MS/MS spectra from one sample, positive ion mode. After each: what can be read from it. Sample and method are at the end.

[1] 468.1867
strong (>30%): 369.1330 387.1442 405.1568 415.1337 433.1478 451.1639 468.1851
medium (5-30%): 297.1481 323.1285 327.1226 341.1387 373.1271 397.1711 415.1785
Likely formula C22H26O10 ([M+NH4]+, ion C22H30NO10+). Estimated probability 0.86. RT 4.6 min.
Peak assignments: 297.1481 C19H21O3+ | 323.1285 C20H19O4+ | 327.1226 C19H19O5+ | 341.1387 C20H21O5+ | 369.1330 C21H21O6+ (loss of CH9NO4) | 373.1271 C20H21O7+ (loss of C2H9NO3) | 387.1442 C21H23O7+ (loss of CH7NO3) | 433.1478 C22H25O9+ (loss of H2O + NH3) | 468.1851 C22H30NO10+ precursor

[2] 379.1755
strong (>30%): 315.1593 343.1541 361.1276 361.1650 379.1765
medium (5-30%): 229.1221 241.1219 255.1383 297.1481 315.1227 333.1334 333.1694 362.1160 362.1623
Likely formula C20H26O7 ([M+H]+, ion C20H27O7+). Estimated probability 0.90. RT 5.2 min.
Peak assignments: 229.1221 C15H17O2+ | 241.1219 C16H17O2+ | 255.1383 C17H19O2+ | 297.1481 C19H21O3+ (loss of CH6O4) | 315.1227 C18H19O5+ (loss of C2H8O2) | 315.1593 C19H23O4+ (loss of CH2O2 + H2O) | 333.1334 C18H21O6+ (loss of C2H6O) | 333.1694 C19H25O5+ (loss of CH2O2) | 343.1541 C20H23O5+ (loss of 2 H2O) | 361.1650 C20H25O6+ (loss of H2O) | 379.1765 C20H27O7+ precursor

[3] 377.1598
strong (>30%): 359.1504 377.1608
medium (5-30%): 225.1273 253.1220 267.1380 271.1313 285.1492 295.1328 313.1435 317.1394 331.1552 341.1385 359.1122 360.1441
Ion formula C20H25O7+; adduct and structure open. Estimated probability 1.00. RT 5.1 min.
Peak assignments: 225.1273 C16H17O+ | 253.1220 C17H17O2+ | 267.1380 C18H19O2+ | 285.1492 C18H21O3+ (loss of C2H4O4) | 295.1328 C19H19O3+ (loss of CH6O4) | 313.1435 C19H21O4+ (loss of CH2O2 + H2O) | 317.1394 C18H21O5+ (loss of C2H4O2) | 341.1385 C20H21O5+ (loss of 2 H2O) | 377.1608 C20H25O7+ precursor

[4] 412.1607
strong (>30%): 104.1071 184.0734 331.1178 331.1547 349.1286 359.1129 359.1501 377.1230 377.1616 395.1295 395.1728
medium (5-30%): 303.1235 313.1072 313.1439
Neutral losses: H2O + NH3 to 377.1230. Tentative formulas, best first: C19H26NO9+ (63% of fragment height). The first would be C19H25NO9 as [M+H]+. If C19H26NO9+: peaks explained: 377.1230 C19H21O8+, 359.1129 C19H19O7+, 349.1286 C18H21O7+, 331.1178 C18H19O6+, 313.1072 C18H17O5+, 303.1235 C17H19O5+, 104.1071 C5H14NO+. RT 4.2 min.

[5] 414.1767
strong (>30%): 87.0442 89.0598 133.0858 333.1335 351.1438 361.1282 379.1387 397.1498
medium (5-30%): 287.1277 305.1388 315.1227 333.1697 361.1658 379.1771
Likely formula C19H24O9 ([M+NH4]+, ion C19H28NO9+). This scan alone may not settle the call. Estimated probability 0.88. RT 4.6 min.
Peak assignments: 87.0442 C4H7O2+ | 89.0598 C4H9O2+ | 133.0858 C6H13O3+ | 287.1277 C17H19O4+ | 305.1388 C17H21O5+ | 315.1227 C18H19O5+ (loss of CH9NO4) | 333.1335 C18H21O6+ (loss of CH7NO3) | 351.1438 C18H23O7+ (loss of CH5NO2) | 361.1282 C19H21O7+ (loss of 2 H2O + NH3) | 379.1387 C19H23O8+ (loss of H2O + NH3) | 397.1498 C19H25O9+ (loss of NH3)

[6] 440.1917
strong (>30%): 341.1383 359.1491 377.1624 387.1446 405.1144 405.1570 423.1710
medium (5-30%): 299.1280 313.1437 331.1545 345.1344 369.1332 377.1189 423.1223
Likely formula C21H26O9 ([M+NH4]+, ion C21H30NO9+). Estimated probability 0.94. RT 4.7 min.
Peak assignments: 299.1280 C18H19O4+ | 313.1437 C19H21O4+ | 331.1545 C19H23O5+ | 341.1383 C20H21O5+ (loss of CH9NO4) | 345.1344 C19H21O6+ (loss of C2H9NO3) | 359.1491 C20H23O6+ (loss of CH7NO3) | 369.1332 C21H21O6+ (loss of H9NO3) | 387.1446 C21H23O7+ (loss of 2 H2O + NH3)

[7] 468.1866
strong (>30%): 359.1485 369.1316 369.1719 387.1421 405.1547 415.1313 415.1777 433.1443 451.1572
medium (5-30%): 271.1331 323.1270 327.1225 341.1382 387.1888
Likely formula C22H26O10 ([M+NH4]+, ion C22H30NO10+). Estimated probability 0.88. RT 4.9 min.
Peak assignments: 271.1331 C17H19O3+ | 323.1270 C20H19O4+ | 327.1225 C19H19O5+ | 341.1382 C20H21O5+ | 359.1485 C20H23O6+ | 405.1547 C21H25O8+ (loss of CH5NO2)

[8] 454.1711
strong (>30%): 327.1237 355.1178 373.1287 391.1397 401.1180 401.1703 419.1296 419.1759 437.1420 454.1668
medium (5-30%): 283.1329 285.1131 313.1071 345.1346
No confident match or formula. RT 4.2 min.

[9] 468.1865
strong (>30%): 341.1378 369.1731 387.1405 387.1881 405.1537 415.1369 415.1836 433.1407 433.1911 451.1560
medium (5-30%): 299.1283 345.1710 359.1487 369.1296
Ion formula C22H30NO10+; adduct and structure open. Estimated probability 0.97. RT 5.2 min.
Peak assignments: 299.1283 C18H19O4+ | 341.1378 C20H21O5+ | 359.1487 C20H23O6+ | 405.1537 C21H25O8+ (loss of CH5NO2) | 415.1836 C19H29NO9+•

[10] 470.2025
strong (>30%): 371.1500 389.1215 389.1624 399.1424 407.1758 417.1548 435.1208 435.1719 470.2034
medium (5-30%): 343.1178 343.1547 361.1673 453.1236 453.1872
Likely formula C22H28O10 ([M+NH4]+, ion C22H32NO10+). Estimated probability 0.91. RT 4.8 min.
Peak assignments: 343.1178 C19H19O6+ | 343.1547 C20H23O5+ | 371.1500 C21H23O6+ (loss of CH9NO4) | 417.1548 C22H25O8+ (loss of 2 H2O + NH3) | 470.2034 C22H32NO10+ precursor

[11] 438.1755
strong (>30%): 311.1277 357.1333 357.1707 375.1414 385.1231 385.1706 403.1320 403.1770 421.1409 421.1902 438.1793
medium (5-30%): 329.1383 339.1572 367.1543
Unknown. RT 5.1 min.

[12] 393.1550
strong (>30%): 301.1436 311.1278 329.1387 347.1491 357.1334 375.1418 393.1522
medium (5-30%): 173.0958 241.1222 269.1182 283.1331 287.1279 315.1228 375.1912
Likely formula C20H24O8 ([M+H]+, ion C20H25O8+). Estimated probability 0.85. RT 5.2 min.
Peak assignments: 173.0958 C12H13O+ | 241.1222 C16H17O2+ | 283.1331 C18H19O3+ | 287.1279 C17H19O4+ | 301.1436 C18H21O4+ (loss of C2H4O4) | 311.1278 C19H19O4+ (loss of CH6O4) | 315.1228 C18H19O5+ (loss of C2H6O3) | 329.1387 C19H21O5+ (loss of CH2O2 + H2O) | 347.1491 C19H23O6+ (loss of CH2O2) | 357.1334 C20H21O6+ (loss of 2 H2O) | 393.1522 C20H25O8+ precursor

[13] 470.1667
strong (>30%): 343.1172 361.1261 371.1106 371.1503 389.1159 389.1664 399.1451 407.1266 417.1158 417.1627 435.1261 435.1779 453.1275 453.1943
Best ion formula, uncertain: C21H28NO11+. This scan alone may not settle the call. RT 4.4 min.

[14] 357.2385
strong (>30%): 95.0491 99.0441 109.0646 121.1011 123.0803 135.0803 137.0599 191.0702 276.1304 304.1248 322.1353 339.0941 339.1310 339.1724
Ion formula C18H33N2O5+; adduct and structure open. This scan alone may not settle the call. Estimated probability 0.95. RT 5.1 min.
Peak assignments: 95.0491 C6H7O+ | 99.0441 C5H7O2+ | 109.0646 C7H9O+ | 123.0803 C8H11O+ | 135.0803 C9H11O+ | 137.0599 C8H9O2+ | 191.0702 C11H11O3+

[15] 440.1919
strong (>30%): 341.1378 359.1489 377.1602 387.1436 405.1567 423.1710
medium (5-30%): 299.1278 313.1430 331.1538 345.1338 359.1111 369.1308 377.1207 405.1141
Likely formula C21H26O9 ([M+NH4]+, ion C21H30NO9+). Estimated probability 0.93. RT 4.8 min.
Peak assignments: 299.1278 C18H19O4+ | 313.1430 C19H21O4+ | 331.1538 C19H23O5+ | 341.1378 C20H21O5+ (loss of CH9NO4) | 345.1338 C19H21O6+ (loss of C2H9NO3) | 359.1489 C20H23O6+ (loss of CH7NO3) | 377.1602 C20H25O7+ (loss of CH5NO2) | 387.1436 C21H23O7+ (loss of 2 H2O + NH3)

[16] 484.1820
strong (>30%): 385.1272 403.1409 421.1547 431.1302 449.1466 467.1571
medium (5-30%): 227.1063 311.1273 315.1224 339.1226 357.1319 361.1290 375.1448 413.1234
Likely formula C22H26O11 ([M+NH4]+, ion C22H30NO11+). RT 4.0 min.

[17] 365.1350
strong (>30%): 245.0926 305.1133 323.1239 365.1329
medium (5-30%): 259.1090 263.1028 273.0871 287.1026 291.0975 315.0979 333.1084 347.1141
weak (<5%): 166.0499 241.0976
Likely formula C17H20N2O7 ([M+H]+, ion C17H21N2O7+). Estimated probability 0.77. RT 4.3 min.
Peak assignments: 166.0499 C8H8NO3+ | 241.0976 C14H13N2O2+ | 245.0926 C13H13N2O3+ | 263.1028 C13H15N2O4+ | 273.0871 C14H13N2O4+ (loss of C3H8O3) | 287.1026 C15H15N2O4+ (loss of C2H6O3) | 291.0975 C14H15N2O5+ (loss of C3H6O2) | 305.1133 C15H17N2O5+ (loss of C2H4O2) | 315.0979 C16H15N2O5+ (loss of CH6O2) | 323.1239 C15H19N2O6+ (loss of C2H2O) | 333.1084 C16H17N2O6+ (loss of CH4O) | 365.1329 C17H21N2O7+ precursor

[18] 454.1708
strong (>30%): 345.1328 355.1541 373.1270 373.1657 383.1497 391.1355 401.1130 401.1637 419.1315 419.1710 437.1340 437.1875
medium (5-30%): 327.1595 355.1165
No annotation. RT 4.7 min.

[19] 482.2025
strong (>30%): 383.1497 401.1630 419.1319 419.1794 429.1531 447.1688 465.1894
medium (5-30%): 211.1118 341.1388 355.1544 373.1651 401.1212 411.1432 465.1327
Best ion formula, uncertain: C23H32NO10+. Estimated probability 0.89. RT 4.9 min.
Peak assignments: 211.1118 C15H15O+ | 341.1388 C20H21O5+ | 355.1544 C21H23O5+ | 373.1651 C21H25O6+ | 383.1497 C22H23O6+ (loss of CH9NO4) | 411.1432 C23H23O7+ (loss of H9NO3) | 419.1794 C18H29NO10+• | 429.1531 C23H25O8+ (loss of 2 H2O + NH3)

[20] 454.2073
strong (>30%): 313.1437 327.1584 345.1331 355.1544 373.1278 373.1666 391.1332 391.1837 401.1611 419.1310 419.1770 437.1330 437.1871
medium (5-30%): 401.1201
Ion formula C22H32NO9+; adduct and structure open. Class: Prenol lipids. Estimated probability 0.99. RT 5.2 min.
Peak assignments: 313.1437 C19H21O4+ | 327.1584 C20H23O4+ | 345.1331 C19H21O6+ | 355.1544 C21H23O5+ (loss of CH9NO4) | 373.1278 C20H21O7+ (loss of C2H11NO2) | 391.1837 C17H29NO9+•

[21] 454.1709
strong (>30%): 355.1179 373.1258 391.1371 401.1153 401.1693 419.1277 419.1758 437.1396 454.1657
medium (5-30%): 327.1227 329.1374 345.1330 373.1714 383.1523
Best ion formula, uncertain: C21H28NO10+. This ion alone may not settle the call. Estimated probability 0.68. RT 4.4 min.
Peak assignments: 327.1227 C19H19O5+ | 329.1374 C19H21O5+ | 345.1330 C19H21O6+ | 355.1179 C20H19O6+ (loss of CH9NO4) | 401.1693 C18H27NO9+• | 454.1657 C21H28NO10+ precursor

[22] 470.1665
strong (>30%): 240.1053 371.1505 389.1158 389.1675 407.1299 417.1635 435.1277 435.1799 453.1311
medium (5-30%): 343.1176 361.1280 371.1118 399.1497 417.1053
Best ion formula, uncertain: C21H28NO11+. This scan alone may not settle the call. Estimated probability 0.79. RT 4.1 min.
Peak assignments: 343.1176 C19H19O6+ | 361.1280 C19H21O7+ | 371.1118 C20H19O7+ (loss of CH9NO4) | 417.1635 C18H27NO10+• | 435.1277 C21H23O10+ (loss of H2O + NH3)

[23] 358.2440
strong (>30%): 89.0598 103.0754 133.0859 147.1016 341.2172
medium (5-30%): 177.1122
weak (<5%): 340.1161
[M+NH4]+ of C15H32O8, probably COCCOCCOCCOCCOCCOCCOCCO. Class: Organooxygen compounds. Estimated probability 0.76. RT 4.0 min.
Ranked candidates for C15H32O8 [M+NH4]+: 0.76 COCCOCCOCCOCCOCCOCCOCCO | 0.24 none of these
Peak assignments: 89.0598 C4H9O2+ | 103.0754 C5H11O2+ | 133.0859 C6H13O3+ | 147.1016 C7H15O3+ | 177.1122 C8H17O4+ | 341.2172 C15H33O8+ (loss of NH3)

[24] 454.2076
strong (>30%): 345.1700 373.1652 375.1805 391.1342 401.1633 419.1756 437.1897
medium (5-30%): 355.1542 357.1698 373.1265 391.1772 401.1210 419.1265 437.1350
Likely formula C22H28O9 ([M+NH4]+, ion C22H32NO9+). RT 4.9 min.

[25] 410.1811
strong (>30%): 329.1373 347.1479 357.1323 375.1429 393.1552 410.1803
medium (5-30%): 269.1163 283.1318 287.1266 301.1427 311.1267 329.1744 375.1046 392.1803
Likely formula C20H24O8 ([M+NH4]+, ion C20H28NO8+). Estimated probability 0.87. RT 4.7 min.
Peak assignments: 269.1163 C17H17O3+ | 301.1427 C18H21O4+ | 311.1267 C19H19O4+ (loss of CH9NO4) | 329.1373 C19H21O5+ (loss of CH7NO3) | 347.1479 C19H23O6+ (loss of CH5NO2) | 357.1323 C20H21O6+ (loss of 2 H2O + NH3) | 375.1429 C20H23O7+ (loss of H2O + NH3) | 393.1552 C20H25O8+ (loss of NH3) | 410.1803 C20H28NO8+ precursor

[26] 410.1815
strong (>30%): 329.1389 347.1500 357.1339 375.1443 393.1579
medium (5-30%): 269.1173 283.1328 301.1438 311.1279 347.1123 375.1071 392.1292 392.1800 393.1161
Neutral losses: H2O + NH3 to 375.1443. RT 4.4 min.

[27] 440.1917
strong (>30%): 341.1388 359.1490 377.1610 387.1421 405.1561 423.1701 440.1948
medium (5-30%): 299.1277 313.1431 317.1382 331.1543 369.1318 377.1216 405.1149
Likely formula C21H26O9 ([M+NH4]+, ion C21H30NO9+). RT 4.9 min.

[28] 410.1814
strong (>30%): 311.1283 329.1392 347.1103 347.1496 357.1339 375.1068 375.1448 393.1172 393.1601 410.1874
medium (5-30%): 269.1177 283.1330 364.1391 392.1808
Neutral losses: H2O + NH3 to 375.1448, C2H6O to 364.1391. RT 4.1 min.

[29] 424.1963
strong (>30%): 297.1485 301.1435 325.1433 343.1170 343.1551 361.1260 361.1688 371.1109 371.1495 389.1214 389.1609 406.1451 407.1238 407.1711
Likely formula C21H26O8 ([M+NH4]+, ion C21H30NO8+). Estimated probability 0.93. RT 4.7 min.
Peak assignments: 297.1485 C19H21O3+ | 301.1435 C18H21O4+ | 325.1433 C20H21O4+ (loss of CH9NO4) | 343.1170 C19H19O6+ (loss of C2H11NO2) | 343.1551 C20H23O5+ (loss of CH7NO3) | 371.1495 C21H23O6+ (loss of 2 H2O + NH3) | 407.1711 C21H27O8+ (loss of NH3)

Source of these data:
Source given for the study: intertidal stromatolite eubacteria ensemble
Instrument: Q Exactive
Preparation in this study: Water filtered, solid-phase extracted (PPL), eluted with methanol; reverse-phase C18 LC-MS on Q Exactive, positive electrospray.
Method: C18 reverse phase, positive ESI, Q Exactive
Site: S4
Extract: methanol (100%)
Material: pool water (dissolved organic matter)
Setting: stromatolite barrage pool
Study: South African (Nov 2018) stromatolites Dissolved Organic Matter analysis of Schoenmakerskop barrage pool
